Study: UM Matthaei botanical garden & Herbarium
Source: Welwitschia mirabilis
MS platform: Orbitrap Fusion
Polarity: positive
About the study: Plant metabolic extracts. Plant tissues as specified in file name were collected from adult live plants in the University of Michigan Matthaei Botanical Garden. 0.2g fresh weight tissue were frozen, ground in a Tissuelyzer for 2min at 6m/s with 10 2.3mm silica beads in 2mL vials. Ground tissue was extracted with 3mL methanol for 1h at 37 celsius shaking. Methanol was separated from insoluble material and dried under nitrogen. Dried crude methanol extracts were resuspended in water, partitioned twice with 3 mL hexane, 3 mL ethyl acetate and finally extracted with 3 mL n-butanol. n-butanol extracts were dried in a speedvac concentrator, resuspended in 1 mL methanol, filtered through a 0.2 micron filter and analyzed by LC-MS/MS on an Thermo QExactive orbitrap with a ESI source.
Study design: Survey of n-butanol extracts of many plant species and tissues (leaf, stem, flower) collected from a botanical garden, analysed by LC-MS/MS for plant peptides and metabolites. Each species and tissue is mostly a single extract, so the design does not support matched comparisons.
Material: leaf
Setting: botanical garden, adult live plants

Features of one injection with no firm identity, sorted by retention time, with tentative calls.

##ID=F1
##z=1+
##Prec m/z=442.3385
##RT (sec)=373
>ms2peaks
* 57.0343   8 C3H5O+
* 59.0500   100 C3H7O+
* 60.9897   1
* 70.9582   1
* 98.9876   1
* 99.0812   4
* 101.0968   2
* 115.0762   6 C6H11O2+
* 117.0913   59 C6H13O2+
* 117.8703   1
* 138.1051   1
* 175.1329   24 C9H19O3+
* 205.0504   1
* 233.1744   6 C12H25O4+
* 329.7960   1
* 336.3600   3
* 336.3960   2
* 425.3116   4 C21H45O8+ loss of NH3
Result: [M+NH4]+ of C21H44O8, probably PPG (7), CC(O)COC(C)COC(C)COC(C)COC(C)COC(C)COC(C)CO. (p = 0.86).
Possible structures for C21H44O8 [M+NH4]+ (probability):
  86% PPG (7), CC(O)COC(C)COC(C)COC(C)COC(C)COC(C)COC(C)CO
  3% CC(O)COCC(C)OCC(C)OCC(C)OCC(C)OCC(C)OCC(C)O
  11% not listed

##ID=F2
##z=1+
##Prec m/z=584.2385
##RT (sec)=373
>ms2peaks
* 81.0706   12 C6H9+
* 85.0290   14 C4H5O2+
* 95.0861   24 C7H11+
* 105.0187   40 C3H5O4+
* 107.0859   7 C8H11+
* 109.0288   6 C6H5O2+
* 119.0858   12 C9H11+
* 123.1168   5 C9H15+
* 127.0391   21 C6H7O3+
* 145.0498   13 C6H9O4+
* 147.1170   7 C11H15+
* 203.1795   70 C15H23+
* 221.1900   100 C15H25O+
* 231.0498   19 C9H11O7+
* 248.0763   10 C9H14NO7+
* 249.0606   23 C9H13O8+
* 266.0873   41 C9H16NO8+
* 284.0967   17
Result: Best ion formula, uncertain: C24H42NO13S+. (p = 0.82)

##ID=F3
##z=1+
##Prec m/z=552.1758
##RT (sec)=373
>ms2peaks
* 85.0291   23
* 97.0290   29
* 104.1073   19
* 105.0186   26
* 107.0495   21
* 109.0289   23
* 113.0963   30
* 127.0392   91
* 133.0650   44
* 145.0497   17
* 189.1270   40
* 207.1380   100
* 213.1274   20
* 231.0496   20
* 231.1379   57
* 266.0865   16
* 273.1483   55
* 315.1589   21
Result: Tentative formulas, best first: C22H34NO13S+, score 0.11. Low-mass fragments fit 127.0392 C6H7O3+, 113.0963 C7H13O+, 109.0289 C6H5O2+, 107.0495 C7H7O+, 105.0186 C3H5O4+, 104.1073 C5H14NO+, 97.0290 C5H5O2+, 85.0291 C4H5O2+.

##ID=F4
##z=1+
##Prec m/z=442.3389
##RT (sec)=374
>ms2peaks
* 57.0344   8 C3H5O+
* 59.0499   100 C3H7O+
* 89.9817   2
* 99.0808   5 C6H11O+
* 101.0967   4
* 114.9517   1
* 115.0756   5 C6H11O2+
* 117.0913   62 C6H13O2+
* 135.1017   2
* 149.9763   2
* 152.8655   1
* 157.1217   2
* 172.8802   2
* 175.1327   22 C9H19O3+
* 233.1747   8 C12H25O4+
* 245.9054   2
* 303.8875   2
* 425.3109   5 C21H45O8+ loss of NH3
Result: [M+NH4]+ of C21H44O8, probably PPG (7), CC(O)COC(C)COC(C)COC(C)COC(C)COC(C)COC(C)CO. (p = 0.86).
Possible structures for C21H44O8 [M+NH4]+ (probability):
  86% PPG (7), CC(O)COC(C)COC(C)COC(C)COC(C)COC(C)COC(C)CO
  3% CC(O)COCC(C)OCC(C)OCC(C)OCC(C)OCC(C)OCC(C)O
  11% not listed

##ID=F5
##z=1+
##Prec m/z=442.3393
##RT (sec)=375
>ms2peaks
* 57.0343   6 C3H5O+
* 59.0499   100 C3H7O+
* 99.0813   5 C6H11O+
* 115.0758   3
* 117.0913   66 C6H13O2+
* 132.8840   3
* 175.1324   19 C9H19O3+
* 233.1743   5 C12H25O4+
* 336.3355   3
* 336.3738   8
* 425.3142   5
* 439.8920   3
Result: [M+NH4]+ of C21H44O8, probably PPG (7), CC(O)COC(C)COC(C)COC(C)COC(C)COC(C)COC(C)CO. (p = 0.86).
Possible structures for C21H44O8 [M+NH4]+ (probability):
  86% PPG (7), CC(O)COC(C)COC(C)COC(C)COC(C)COC(C)COC(C)CO
  3% CC(O)COCC(C)OCC(C)OCC(C)OCC(C)OCC(C)OCC(C)O
  11% not listed

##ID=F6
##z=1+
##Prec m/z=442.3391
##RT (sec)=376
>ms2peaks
* 57.0343   12 C3H5O+
* 59.0499   100 C3H7O+
* 95.0173   3
* 99.0809   8 C6H11O+
* 101.0963   5 C6H13O+
* 115.0756   4 C6H11O2+
* 117.0912   64 C6H13O2+
* 175.1331   24 C9H19O3+
* 233.1752   8 C12H25O4+
* 275.2293   4
* 336.3682   8
* 337.7727   4
Result: [M+NH4]+ of C21H44O8, probably PPG (7), CC(O)COC(C)COC(C)COC(C)COC(C)COC(C)COC(C)CO. (p = 0.86).
Possible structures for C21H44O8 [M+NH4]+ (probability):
  86% PPG (7), CC(O)COC(C)COC(C)COC(C)COC(C)COC(C)COC(C)CO
  3% CC(O)COCC(C)OCC(C)OCC(C)OCC(C)OCC(C)OCC(C)O
  11% not listed

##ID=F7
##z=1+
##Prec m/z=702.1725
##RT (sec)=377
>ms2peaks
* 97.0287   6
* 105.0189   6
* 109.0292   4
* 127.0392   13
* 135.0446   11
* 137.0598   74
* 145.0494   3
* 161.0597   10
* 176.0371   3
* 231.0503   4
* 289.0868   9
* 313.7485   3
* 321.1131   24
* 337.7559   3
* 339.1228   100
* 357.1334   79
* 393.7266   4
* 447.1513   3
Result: Tentative formulas, best first: C25H36NO22+, score 0.75. Under C25H36NO22+: assigned ions: 357.1334 C20H21O6+, 339.1228 C20H19O5+, 321.1131 C20H17O4+, 289.0868 C19H13O3+, 231.0503 C9H11O7+, 161.0597 C10H9O2+, 137.0598 C8H9O2+, 135.0446 C8H7O2+, 127.0392 C6H7O3+, 109.0292 C6H5O2+, 105.0189 C3H5O4+, 97.0287 C5H5O2+.

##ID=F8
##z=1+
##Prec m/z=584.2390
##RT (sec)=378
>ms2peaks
* 85.0291   14 C4H5O2+
* 95.0862   18 C7H11+
* 97.0294   7 C5H5O2+
* 105.0187   40 C3H5O4+
* 119.0857   13 C9H11+
* 121.1014   8 C9H13+
* 123.1167   7 C9H15+
* 127.0395   23 C6H7O3+
* 145.0500   13 C6H9O4+
* 147.1167   18 C11H15+
* 163.1485   6 C12H19+
* 203.1792   100 C15H23+
* 221.1900   50 C15H25O+
* 231.0499   17 C9H11O7+
* 248.0789   7
* 249.0607   24 C9H13O8+
* 266.0870   30 C9H16NO8+
* 284.0979   16 C9H18NO9+
Result: Best ion formula, uncertain: C24H42NO13S+. (p = 0.82)

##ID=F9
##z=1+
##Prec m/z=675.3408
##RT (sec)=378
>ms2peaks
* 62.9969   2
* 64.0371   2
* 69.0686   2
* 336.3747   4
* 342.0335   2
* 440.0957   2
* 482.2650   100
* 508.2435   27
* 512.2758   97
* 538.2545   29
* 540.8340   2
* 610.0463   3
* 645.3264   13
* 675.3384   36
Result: Tentative formulas, best first: C36H51O12+, score 0.14.

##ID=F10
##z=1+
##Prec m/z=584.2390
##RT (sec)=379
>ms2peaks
* 81.0705   14 C6H9+
* 85.0289   20 C4H5O2+
* 95.0860   23 C7H11+
* 105.0186   58 C3H5O4+
* 107.0859   8 C8H11+
* 109.1016   10 C8H13+
* 119.0858   13 C9H11+
* 127.0392   34 C6H7O3+
* 133.1015   9 C10H13+
* 145.0493   19 C6H9O4+
* 147.1168   23 C11H15+
* 203.1795   100 C15H23+
* 221.1899   87 C15H25O+
* 231.0500   31 C9H11O7+
* 248.0760   15 C9H14NO7+
* 249.0604   28 C9H13O8+
* 266.0871   54 C9H16NO8+
* 284.0982   14 C9H18NO9+
Result: Best ion formula, uncertain: C24H42NO13S+. (p = 0.82)

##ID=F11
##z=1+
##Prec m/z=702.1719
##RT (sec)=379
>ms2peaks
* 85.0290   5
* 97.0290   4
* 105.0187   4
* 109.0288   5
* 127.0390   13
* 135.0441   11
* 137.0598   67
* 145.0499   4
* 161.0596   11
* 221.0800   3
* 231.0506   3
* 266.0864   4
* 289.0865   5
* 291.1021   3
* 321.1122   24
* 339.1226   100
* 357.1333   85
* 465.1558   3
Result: Tentative formulas, best first: C25H36NO22+, score 0.63. Under C25H36NO22+: fragment formulas: 357.1333 C20H21O6+, 339.1226 C20H19O5+, 321.1122 C20H17O4+, 289.0865 C19H13O3+, 266.0864 C9H16NO8+, 161.0596 C10H9O2+, 137.0598 C8H9O2+, 135.0441 C8H7O2+, 127.0390 C6H7O3+, 109.0288 C6H5O2+, 105.0187 C3H5O4+, 97.0290 C5H5O2+, 85.0290 C4H5O2+.

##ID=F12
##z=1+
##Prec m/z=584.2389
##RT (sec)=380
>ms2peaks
* 81.0705   14 C6H9+
* 85.0290   24 C4H5O2+
* 95.0860   28 C7H11+
* 105.0186   70 C3H5O4+
* 107.0859   10 C8H11+
* 109.0287   8 C6H5O2+
* 119.0857   11 C9H11+
* 127.0391   40 C6H7O3+
* 133.1014   8 C10H13+
* 145.0495   22 C6H9O4+
* 147.1169   20 C11H15+
* 203.1795   90 C15H23+
* 221.1900   100 C15H25O+
* 231.0499   32 C9H11O7+
* 248.0765   16 C9H14NO7+
* 249.0604   33 C9H13O8+
* 266.0870   54 C9H16NO8+
* 284.0976   15 C9H18NO9+
Result: Best ion formula, uncertain: C24H42NO13S+. (p = 0.82)

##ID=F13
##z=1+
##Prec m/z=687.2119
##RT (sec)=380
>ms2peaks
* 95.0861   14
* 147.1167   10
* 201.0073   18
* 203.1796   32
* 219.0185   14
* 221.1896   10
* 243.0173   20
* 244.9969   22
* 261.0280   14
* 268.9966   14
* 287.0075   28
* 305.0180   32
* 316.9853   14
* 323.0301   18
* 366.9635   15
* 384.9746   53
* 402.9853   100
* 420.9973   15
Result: Low-mass fragments fit 147.1167 C11H15+, 95.0861 C7H11+.

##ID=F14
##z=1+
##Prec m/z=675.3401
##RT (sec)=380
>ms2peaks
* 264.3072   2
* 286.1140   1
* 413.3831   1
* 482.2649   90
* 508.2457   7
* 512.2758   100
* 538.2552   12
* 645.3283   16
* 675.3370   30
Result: Tentative formulas, best first: C36H51O12+, score 0.26. Mass differences fit CH2O to 645.3283.

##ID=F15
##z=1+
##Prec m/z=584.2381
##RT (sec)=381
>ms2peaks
* 81.0705   14 C6H9+
* 85.0290   25 C4H5O2+
* 95.0860   29 C7H11+
* 105.0186   69 C3H5O4+
* 107.0859   10 C8H11+
* 109.0287   9 C6H5O2+
* 109.1015   10 C8H13+
* 119.0857   9 C9H11+
* 127.0391   41 C6H7O3+
* 145.0496   25 C6H9O4+
* 147.1168   19 C11H15+
* 203.1795   89 C15H23+
* 221.1899   100 C15H25O+
* 231.0500   33 C9H11O7+
* 248.0765   14 C9H14NO7+
* 249.0606   34 C9H13O8+
* 266.0870   57 C9H16NO8+
* 284.0977   13 C9H18NO9+
Result: Best ion formula, uncertain: C24H42NO13S+. (p = 0.82)

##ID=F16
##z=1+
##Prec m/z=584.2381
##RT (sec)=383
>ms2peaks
* 81.0705   15 C6H9+
* 85.0290   24 C4H5O2+
* 95.0860   29 C7H11+
* 105.0187   69 C3H5O4+
* 107.0857   10 C8H11+
* 109.0287   11 C6H5O2+
* 119.0858   12 C9H11+
* 127.0391   38 C6H7O3+
* 133.1011   9 C10H13+
* 145.0497   22 C6H9O4+
* 147.1171   17 C11H15+
* 203.1796   93 C15H23+
* 221.1900   100 C15H25O+
* 231.0500   33 C9H11O7+
* 248.0763   18 C9H14NO7+
* 249.0605   34 C9H13O8+
* 266.0870   56 C9H16NO8+
* 284.0972   14 C9H18NO9+
Result: Best ion formula, uncertain: C24H42NO13S+. (p = 0.82)

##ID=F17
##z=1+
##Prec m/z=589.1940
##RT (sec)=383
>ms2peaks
* 87.9088   7
* 95.9497   5
* 109.9393   5
* 110.0031   6
* 122.0964   40
* 151.8809   6
* 192.0114   5
* 253.0325   29
* 271.0425   100
* 289.0529   49
* 351.3956   5
* 354.3759   6
* 374.8977   6
* 452.1822   6
* 470.1082   6
* 509.2357   88 C24H38NaO10+ loss of SO3
* 527.5085   6
Result: C24H38NaO13S+; most likely C24H38O13S as [M+Na]+. No structure assigned. (p = 0.89)

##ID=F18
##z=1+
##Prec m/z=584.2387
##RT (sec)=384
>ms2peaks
* 81.0705   10 C6H9+
* 85.0291   20 C4H5O2+
* 95.0861   25 C7H11+
* 105.0187   57 C3H5O4+
* 107.0860   10 C8H11+
* 109.1016   7 C8H13+
* 119.0859   10 C9H11+
* 127.0390   31 C6H7O3+
* 133.1011   7 C10H13+
* 145.0500   21 C6H9O4+
* 147.1171   14 C11H15+
* 203.1794   78 C15H23+
* 221.1900   100 C15H25O+
* 231.0500   25 C9H11O7+
* 248.0768   11 C9H14NO7+
* 249.0605   26 C9H13O8+
* 266.0870   52 C9H16NO8+
* 284.0977   14 C9H18NO9+
Result: Best ion formula, uncertain: C24H42NO13S+. (p = 0.82)

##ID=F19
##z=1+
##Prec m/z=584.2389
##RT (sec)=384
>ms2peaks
* 81.0705   9 C6H9+
* 85.0290   22 C4H5O2+
* 95.0860   25 C7H11+
* 105.0187   66 C3H5O4+
* 107.0858   11 C8H11+
* 123.1172   7 C9H15+
* 127.0391   42 C6H7O3+
* 145.0496   17 C6H9O4+
* 147.1168   11 C11H15+
* 203.1796   90 C15H23+
* 221.1902   100 C15H25O+
* 231.0503   25 C9H11O7+
* 248.0769   15 C9H14NO7+
* 249.0606   35 C9H13O8+
* 266.0872   57 C9H16NO8+
* 284.0975   14 C9H18NO9+
* 336.3547   18
* 336.3928   10
Result: Best ion formula, uncertain: C24H42NO13S+. (p = 0.82)

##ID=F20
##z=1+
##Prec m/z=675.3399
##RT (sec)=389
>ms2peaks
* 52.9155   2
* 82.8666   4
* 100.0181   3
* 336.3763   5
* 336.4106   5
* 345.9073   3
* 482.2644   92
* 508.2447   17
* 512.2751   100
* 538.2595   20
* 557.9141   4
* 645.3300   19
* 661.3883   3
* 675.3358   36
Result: Tentative formulas, best first: C36H51O12+, score 0.28. Mass differences fit CH2O to 645.3300.

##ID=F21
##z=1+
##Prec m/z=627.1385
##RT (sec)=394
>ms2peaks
* 52.9759   3
* 114.9554   4
* 313.0708   15 C17H13O6+
* 325.0710   8 C18H13O6+
* 336.3561   6
* 336.3939   9
* 343.0824   20 C18H15O7+
* 353.1025   6 C20H17O6+
* 367.0824   14 C20H15O7+
* 391.0774   10
* 409.0919   100 C22H17O8+
* 427.1040   12
* 445.1130   9
* 511.1617   21 C24H31O10S+
* 529.1710   22 C27H29O11+ loss of H2O4S
* 569.5082   5
Result: C27H31O15S+; most likely C27H30O15S as [M+H]+. No structure assigned. (p = 0.84)

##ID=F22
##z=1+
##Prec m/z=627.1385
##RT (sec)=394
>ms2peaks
* 64.0453   5
* 105.8609   5
* 271.9523   6
* 313.0719   14 C17H13O6+
* 343.0806   18
* 352.7238   5
* 353.0999   7 C24H17OS+
* 367.0801   13
* 409.0917   100 C22H17O8+
* 427.1051   8
* 511.1592   18
* 529.1719   20 C27H29O11+ loss of H2O4S
Result: C27H31O15S+; most likely C27H30O15S as [M+H]+. No structure assigned. (p = 0.86)

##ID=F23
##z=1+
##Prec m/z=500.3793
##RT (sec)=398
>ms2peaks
* 57.0344   7 C3H5O+
* 57.9497   3
* 59.0499   100 C3H7O+
* 71.9313   3
* 72.9253   3
* 99.0807   4
* 104.1075   4
* 115.0752   4 C6H11O2+
* 117.0912   67 C6H13O2+
* 175.1330   29 C9H19O3+
* 233.1747   10 C12H25O4+
* 309.2277   4
* 336.4093   4
Result: [M+NH4]+ of C24H50O9, probably PPG (8), CC(O)COC(C)COC(C)COC(C)COC(C)COC(C)COC(C)COC(C)CO. (p = 0.72).
Possible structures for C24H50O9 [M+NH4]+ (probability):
  72% PPG (8), CC(O)COC(C)COC(C)COC(C)COC(C)COC(C)COC(C)COC(C)CO
  6% CC(O)COC(C)COC(C)COC(C)COCC(C)OCC(C)OCC(C)OCC(C)O
  22% not listed

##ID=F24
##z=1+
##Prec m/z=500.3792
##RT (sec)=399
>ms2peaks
* 57.0343   9 C3H5O+
* 59.0499   100 C3H7O+
* 59.9251   3
* 117.0913   60 C6H13O2+
* 175.1326   26 C9H19O3+
* 217.8494   4
* 233.1744   5 C12H25O4+
* 336.3754   5
* 336.4093   7
* 483.3552   7 C24H51O9+ loss of NH3
Result: [M+NH4]+ of C24H50O9, probably PPG (8), CC(O)COC(C)COC(C)COC(C)COC(C)COC(C)COC(C)COC(C)CO. (p = 0.71).
Possible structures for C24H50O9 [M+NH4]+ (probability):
  71% PPG (8), CC(O)COC(C)COC(C)COC(C)COC(C)COC(C)COC(C)COC(C)CO
  6% CC(O)COC(C)COC(C)COC(C)COCC(C)OCC(C)OCC(C)OCC(C)O
  23% not listed

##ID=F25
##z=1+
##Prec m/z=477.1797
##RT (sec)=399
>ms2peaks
* 57.0768   1
* 70.9344   1
* 85.0288   1
* 133.1012   2
* 147.1166   3
* 160.0606   1
* 165.0913   2
* 170.8039   2
* 175.1108   2
* 175.1478   3
* 181.0857   2
* 189.1639   24 C14H21+
* 217.1585   21 C15H21O+
* 235.0986   2
* 235.1692   100 C15H23O2+
* 276.0973   2
* 336.3855   2
* 397.2214   5 C21H33O7+ loss of SO3
Result: C21H33O10S+; most likely C21H32O10S as [M+H]+. No structure assigned. (p = 0.71)
